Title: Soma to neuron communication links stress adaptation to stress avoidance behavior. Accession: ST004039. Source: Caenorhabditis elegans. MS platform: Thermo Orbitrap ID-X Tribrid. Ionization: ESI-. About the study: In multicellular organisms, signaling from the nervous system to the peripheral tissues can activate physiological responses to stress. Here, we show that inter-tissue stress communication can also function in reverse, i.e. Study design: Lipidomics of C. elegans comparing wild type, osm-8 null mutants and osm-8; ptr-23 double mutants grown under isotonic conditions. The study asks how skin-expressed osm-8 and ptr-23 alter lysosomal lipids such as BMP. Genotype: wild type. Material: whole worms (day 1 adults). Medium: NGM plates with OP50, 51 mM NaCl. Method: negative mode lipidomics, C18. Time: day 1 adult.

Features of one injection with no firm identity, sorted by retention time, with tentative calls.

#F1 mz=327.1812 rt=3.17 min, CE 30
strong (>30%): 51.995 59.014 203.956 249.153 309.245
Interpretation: Tentative composition C17H27O6-. The spectrum may be mixed.

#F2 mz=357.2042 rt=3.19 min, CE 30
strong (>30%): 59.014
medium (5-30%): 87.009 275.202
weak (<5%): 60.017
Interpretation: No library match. Ranked ion formulas (unconfirmed): C15H34O7P- 0.49. The spectrum may be mixed.

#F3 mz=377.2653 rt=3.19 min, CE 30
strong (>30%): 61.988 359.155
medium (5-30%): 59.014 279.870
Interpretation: Tentative composition C21H38NaO4-. This ion alone may not settle the call. Some main peaks are unassigned, so the spectrum may be mixed. The spectrum may be mixed.

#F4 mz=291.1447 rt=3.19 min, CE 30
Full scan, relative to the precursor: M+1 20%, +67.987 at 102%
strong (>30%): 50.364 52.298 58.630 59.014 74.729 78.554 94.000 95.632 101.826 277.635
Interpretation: Ion formula C13H23O7-; adduct and structure open. This ion alone may not settle the call. Some main peaks are unassigned, so the spectrum may be mixed.

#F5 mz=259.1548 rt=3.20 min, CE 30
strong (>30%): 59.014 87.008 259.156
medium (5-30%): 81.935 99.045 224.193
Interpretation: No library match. Formula: undetermined. The spectrum may be mixed.

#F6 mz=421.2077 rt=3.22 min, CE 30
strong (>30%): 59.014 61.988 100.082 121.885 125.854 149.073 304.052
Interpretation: Tentative composition C19H33O10-. This ion alone may not settle the call. Some main peaks are unassigned, so the spectrum may be mixed. The spectrum may be mixed.

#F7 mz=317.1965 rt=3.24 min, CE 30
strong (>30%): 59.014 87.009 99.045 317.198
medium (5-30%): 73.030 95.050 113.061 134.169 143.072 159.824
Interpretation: Tentative composition C16H29O6-. The spectrum may be mixed.
Peaks: 59.014: C2H3O2-; 73.030: C3H5O2-; 87.009: C3H3O3-; 95.050: C6H7O-; 99.045: C5H7O2-; 113.061: C6H9O2-; 143.072: C7H11O3- (loss of C9H18O3); 317.198: C16H29O6- precursor

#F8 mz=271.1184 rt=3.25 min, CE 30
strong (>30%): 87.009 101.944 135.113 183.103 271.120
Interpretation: Tentative composition C13H19O6-. The spectrum may be mixed.
Peaks: 87.009: C3H3O3- (loss of C10H16O3); 183.103: C10H15O3- (loss of C3H4O3); 271.120: C13H19O6- precursor

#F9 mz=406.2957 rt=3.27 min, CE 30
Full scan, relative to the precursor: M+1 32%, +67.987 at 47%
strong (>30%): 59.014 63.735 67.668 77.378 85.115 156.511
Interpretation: Tentative composition C24H40NO4-. This scan alone may not settle the call. Some main peaks are unassigned, so the spectrum may be mixed.

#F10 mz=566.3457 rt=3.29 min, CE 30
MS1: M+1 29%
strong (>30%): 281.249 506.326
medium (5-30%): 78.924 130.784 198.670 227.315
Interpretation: Tentatively the lipid LPC 18:1 (C26H52NO7P, [M+HCOO]-).
Peaks: 281.249: C18H33O2-; 506.326: C25H49NO7P- (loss of C2H4O2)

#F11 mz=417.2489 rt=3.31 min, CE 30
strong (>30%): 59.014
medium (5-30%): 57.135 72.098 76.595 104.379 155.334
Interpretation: Tentative composition C21H37O8-. This scan alone may not settle the call. The spectrum may be mixed.
Peaks: 59.014: C2H3O2-

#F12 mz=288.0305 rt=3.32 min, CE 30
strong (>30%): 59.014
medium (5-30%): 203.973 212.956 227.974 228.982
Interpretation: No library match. Ranked ion formulas (unconfirmed): C11H12Cl2N3O2- 0.38. The spectrum may be mixed.

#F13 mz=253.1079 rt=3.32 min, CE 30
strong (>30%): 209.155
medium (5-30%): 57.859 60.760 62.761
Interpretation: Tentative composition C13H17O5-. This ion alone may not settle the call. The spectrum may be mixed.

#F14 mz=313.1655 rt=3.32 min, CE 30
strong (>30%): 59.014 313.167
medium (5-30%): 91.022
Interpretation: Ion formula C16H25O6-; adduct and structure open. This scan alone may not settle the call. The spectrum may be mixed.
Possible structures for C15H24O4 [M+HCOO]- (probability): CC1CCC2C(C)COC3OC4(C)CCC1C32OO4 (21%); Peribysin P, C=C(CO)C12OC1C1(C)C(C)CCCC1C(O)C2O (3%); not listed (76%)
Peaks: 59.014: C2H3O2-; 313.167: C16H25O6- precursor

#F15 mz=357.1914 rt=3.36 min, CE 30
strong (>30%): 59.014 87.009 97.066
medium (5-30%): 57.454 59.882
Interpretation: Ion formula C18H29O7-; adduct and structure open. The spectrum may be mixed.
Peaks: 59.014: C2H3O2-; 87.009: C3H3O3-; 97.066: C6H9O-

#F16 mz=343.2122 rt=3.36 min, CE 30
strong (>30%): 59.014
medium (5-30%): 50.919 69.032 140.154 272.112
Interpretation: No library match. Formula: undetermined. The spectrum may be mixed.

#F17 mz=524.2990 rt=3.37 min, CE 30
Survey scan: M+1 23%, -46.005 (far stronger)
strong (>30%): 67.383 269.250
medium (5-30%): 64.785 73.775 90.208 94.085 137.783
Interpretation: Ion formula C24H47NO9P-; adduct and structure open. This ion alone may not settle the call. Some main peaks are unassigned, so the spectrum may be mixed.

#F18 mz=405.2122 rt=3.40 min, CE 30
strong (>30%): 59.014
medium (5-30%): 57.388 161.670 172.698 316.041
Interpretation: Ion formula C19H33O9-; adduct and structure open. This scan alone may not settle the call. The spectrum may be mixed.
Peaks: 59.014: C2H3O2-

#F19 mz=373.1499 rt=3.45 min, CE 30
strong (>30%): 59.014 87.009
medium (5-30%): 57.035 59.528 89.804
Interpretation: Tentative composition C17H25O9-. This scan alone may not settle the call. The spectrum may be mixed.
Peaks: 57.035: C3H5O-; 59.014: C2H3O2-; 87.009: C3H3O3-

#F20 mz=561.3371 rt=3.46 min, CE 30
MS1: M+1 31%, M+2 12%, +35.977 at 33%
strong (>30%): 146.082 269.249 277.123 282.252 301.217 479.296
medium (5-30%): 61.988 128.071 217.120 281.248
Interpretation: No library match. Formula: undetermined.

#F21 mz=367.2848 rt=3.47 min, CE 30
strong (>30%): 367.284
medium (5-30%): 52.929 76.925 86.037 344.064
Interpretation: Tentative composition C22H39O4-. This scan alone may not settle the call. The spectrum may be mixed.

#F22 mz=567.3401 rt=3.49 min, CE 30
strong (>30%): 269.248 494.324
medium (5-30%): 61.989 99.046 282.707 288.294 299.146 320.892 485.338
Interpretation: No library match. Ranked ion formulas (unconfirmed): C26H52N2O9P- 0.16. The spectrum may be mixed.

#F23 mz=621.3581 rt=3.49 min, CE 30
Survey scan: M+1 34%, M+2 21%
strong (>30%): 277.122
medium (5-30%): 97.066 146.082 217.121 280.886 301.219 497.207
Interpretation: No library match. Formula: undetermined.

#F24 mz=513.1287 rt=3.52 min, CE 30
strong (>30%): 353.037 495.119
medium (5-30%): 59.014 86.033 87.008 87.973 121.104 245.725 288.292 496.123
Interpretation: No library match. Formula: undetermined. Mass differences fit H2O to 495.119. The spectrum may be mixed.

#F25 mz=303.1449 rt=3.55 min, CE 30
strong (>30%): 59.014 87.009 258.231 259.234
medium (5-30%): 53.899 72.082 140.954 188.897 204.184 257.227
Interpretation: Ion formula C14H23O7-; adduct and structure open. This scan alone may not settle the call. The spectrum may be mixed.

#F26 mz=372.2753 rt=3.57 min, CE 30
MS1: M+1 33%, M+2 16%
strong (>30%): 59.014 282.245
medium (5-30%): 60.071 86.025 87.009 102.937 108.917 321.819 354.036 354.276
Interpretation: Tentative composition C20H38NO5-. This scan alone may not settle the call.
Peaks: 59.014: C2H3O2-; 86.025: C3H4NO2-; 87.009: C3H3O3-

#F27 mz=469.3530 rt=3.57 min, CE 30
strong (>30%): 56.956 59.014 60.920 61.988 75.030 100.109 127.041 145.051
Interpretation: Tentative composition C27H49O6-. This scan alone may not settle the call. The spectrum may be mixed.

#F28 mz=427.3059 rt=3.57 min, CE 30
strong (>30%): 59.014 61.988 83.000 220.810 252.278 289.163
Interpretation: Tentative composition C24H43O6-. This scan alone may not settle the call. The spectrum may be mixed.

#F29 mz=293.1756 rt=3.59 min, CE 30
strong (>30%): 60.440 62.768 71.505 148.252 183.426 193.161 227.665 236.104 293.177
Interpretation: Tentative composition C17H25O4-. This scan alone may not settle the call. Some main peaks are unassigned, so the spectrum may be mixed.

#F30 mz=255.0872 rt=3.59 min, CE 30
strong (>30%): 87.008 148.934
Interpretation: Ion formula C12H15O6-; adduct and structure open. This scan alone may not settle the call. The spectrum may be mixed.
Peaks: 87.008: C3H3O3- (loss of C9H12O3)

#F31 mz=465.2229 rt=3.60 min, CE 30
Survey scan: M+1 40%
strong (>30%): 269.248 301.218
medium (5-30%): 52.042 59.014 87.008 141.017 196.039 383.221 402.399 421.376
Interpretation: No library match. Formula: undetermined.

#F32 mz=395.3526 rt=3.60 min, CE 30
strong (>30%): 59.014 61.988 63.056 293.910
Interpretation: Tentative composition C25H47O3-. This ion alone may not settle the call. The spectrum may be mixed.

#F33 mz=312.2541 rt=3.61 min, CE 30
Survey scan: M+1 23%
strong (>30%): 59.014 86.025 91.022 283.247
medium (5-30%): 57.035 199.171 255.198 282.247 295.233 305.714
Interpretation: Tentative composition C18H34NO3-. This scan alone may not settle the call.

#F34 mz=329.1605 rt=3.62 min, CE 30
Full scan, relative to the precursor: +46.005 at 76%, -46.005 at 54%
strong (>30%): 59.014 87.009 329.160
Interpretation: Tentative composition C16H25O7-.
Peaks: 59.014: C2H3O2-; 87.009: C3H3O3-; 329.160: C16H25O7- precursor
